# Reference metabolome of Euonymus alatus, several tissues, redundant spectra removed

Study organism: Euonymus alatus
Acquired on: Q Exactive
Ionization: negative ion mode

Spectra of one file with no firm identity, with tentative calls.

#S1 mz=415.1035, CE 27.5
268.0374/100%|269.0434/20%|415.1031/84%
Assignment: Ion C21H19O9-, likely [M-H]- of C21H20O9; structure open.

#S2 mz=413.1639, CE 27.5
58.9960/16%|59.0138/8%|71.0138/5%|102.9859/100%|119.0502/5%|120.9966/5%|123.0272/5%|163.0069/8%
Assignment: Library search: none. Tentative formulas, best first: C20H29O7S-, score 0.84. The first would be C20H30O7S as [M-H]-. If C20H29O7S-: assigned ions: 163.0069 C5H7O4S-, 123.0272 C7H7S-, 120.9966 C3H5O3S-, 119.0502 C8H7O-, 102.9859 C3H3O2S-, 71.0138 C3H3O2-, 59.0138 C2H3O2-, 58.9960 C2H3S-.

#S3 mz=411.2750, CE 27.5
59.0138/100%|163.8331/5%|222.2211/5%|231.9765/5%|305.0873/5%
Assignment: Ion C23H39O6-, likely [M-H]- of C23H40O6; structure open.
Peaks:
  59.0138 C2H3O2-

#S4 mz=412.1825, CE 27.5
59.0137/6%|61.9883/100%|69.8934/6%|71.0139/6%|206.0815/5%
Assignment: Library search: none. No formula scored well. Fragments with one fitting formula: 71.0139 C3H3O2-, 59.0137 C2H3O2-.

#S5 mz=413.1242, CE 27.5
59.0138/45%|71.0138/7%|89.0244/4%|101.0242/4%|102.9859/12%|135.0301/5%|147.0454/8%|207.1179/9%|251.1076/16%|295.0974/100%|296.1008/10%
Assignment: Tentative composition C22H21O8-.
Peaks:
  59.0138 C2H3O2-
  71.0138 C3H3O2-
  89.0244 C3H5O3-
  101.0242 C4H5O3-
  135.0301 C4H7O5-
  147.0454 C9H7O2-
  207.1179 C16H15-
  251.1076 C17H15O2- loss of C5H6O6
  295.0974 C18H15O4- loss of C4H6O4

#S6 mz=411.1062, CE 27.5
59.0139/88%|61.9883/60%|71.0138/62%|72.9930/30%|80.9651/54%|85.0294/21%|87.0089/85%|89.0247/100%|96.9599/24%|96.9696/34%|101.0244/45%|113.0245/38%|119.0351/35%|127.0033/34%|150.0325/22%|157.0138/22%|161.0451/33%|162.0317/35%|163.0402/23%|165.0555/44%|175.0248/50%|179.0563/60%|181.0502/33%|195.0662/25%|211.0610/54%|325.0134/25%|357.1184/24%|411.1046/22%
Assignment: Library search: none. No formula scored well. Fragments with one fitting formula: 113.0245 C5H5O3-, 101.0244 C4H5O3-, 89.0247 C3H5O3-, 87.0089 C3H3O3-, 85.0294 C4H5O2-, 72.9930 C2HO3-, 71.0138 C3H3O2-, 59.0139 C2H3O2-.

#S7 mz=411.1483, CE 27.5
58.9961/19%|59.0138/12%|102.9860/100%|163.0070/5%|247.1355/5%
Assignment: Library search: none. Tentative formulas, best first: C20H27O7S-, score 0.44. Fragments with one fitting formula: 59.0138 C2H3O2-.

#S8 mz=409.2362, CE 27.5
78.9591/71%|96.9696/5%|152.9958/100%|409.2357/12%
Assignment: Probably LPA 16:0, C19H39O7P, as [M-H]-.
Peaks:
  78.9591 O3P-
  96.9696 H2O4P-
  152.9958 C3H6O5P-
  409.2357 C19H38O7P- (precursor)
